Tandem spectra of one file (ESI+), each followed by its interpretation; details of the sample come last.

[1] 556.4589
125.0234 23 C6H5O3+
167.0340 100 C8H7O4+
168.0373 9
169.0501 6 C8H9O4+
185.0445 22 C8H9O5+
203.0550 8 C8H11O6+
315.1804 8 C16H27O6+
447.3559 4
-> Tentative composition C32H62NO6+. RT 6.8 min.

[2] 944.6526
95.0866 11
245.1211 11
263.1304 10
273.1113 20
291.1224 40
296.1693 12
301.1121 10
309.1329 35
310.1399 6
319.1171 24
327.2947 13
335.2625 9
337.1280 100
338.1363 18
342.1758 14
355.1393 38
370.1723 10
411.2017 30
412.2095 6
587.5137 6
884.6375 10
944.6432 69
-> Fragments with one fitting formula: 95.0866 C7H11+. RT 6.8 min.

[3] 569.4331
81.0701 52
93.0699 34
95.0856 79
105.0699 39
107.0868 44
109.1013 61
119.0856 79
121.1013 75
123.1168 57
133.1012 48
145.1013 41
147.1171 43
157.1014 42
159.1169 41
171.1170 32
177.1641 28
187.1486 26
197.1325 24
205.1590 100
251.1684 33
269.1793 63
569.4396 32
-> Fragments with one fitting formula: 171.1170 C13H15+, 159.1169 C12H15+, 157.1014 C12H13+, 147.1171 C11H15+, 145.1013 C11H13+, 133.1012 C10H13+, 123.1168 C9H15+, 121.1013 C9H13+, 119.0856 C9H11+, 109.1013 C8H13+, 105.0699 C8H9+, 95.0856 C7H11+, 93.0699 C7H9+, 81.0701 C6H9+. Tentative formulas, best first: C35H57N2O4+, score 0.14. RT 6.8 min.

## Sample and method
Organism or sample type: Zea mays
Mass spectrometer: Q-Exactive
Preparation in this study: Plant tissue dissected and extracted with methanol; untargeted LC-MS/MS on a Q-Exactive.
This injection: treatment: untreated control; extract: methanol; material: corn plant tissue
Data set: Corn-Bacillus Interaction V
Keywords: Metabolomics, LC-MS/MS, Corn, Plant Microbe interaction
